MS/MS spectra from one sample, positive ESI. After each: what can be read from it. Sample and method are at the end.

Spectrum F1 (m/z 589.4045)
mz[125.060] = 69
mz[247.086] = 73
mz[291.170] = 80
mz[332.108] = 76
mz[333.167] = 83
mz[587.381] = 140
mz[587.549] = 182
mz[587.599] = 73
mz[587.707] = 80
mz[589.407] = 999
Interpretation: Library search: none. No formula scored well. Retention 506 s.

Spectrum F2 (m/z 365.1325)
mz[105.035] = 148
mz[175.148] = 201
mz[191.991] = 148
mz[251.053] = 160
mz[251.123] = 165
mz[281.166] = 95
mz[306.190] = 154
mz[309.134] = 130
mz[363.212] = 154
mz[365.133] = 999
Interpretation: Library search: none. Ranked ion formulas (unconfirmed): C17H21N2O7+ 0.22; C21H21N2O2S+ 0.15. Retention 518 s.

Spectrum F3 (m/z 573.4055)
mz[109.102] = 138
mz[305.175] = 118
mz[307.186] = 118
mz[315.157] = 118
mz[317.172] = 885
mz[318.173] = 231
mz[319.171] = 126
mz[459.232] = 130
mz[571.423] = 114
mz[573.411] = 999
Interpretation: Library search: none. No formula scored well. Low-mass fragments fit 109.102 C8H13+. Retention 524 s.

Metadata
Mass spectrometer: maXis
Run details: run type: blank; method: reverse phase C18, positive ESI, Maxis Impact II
Data set: Lululemon clothes study
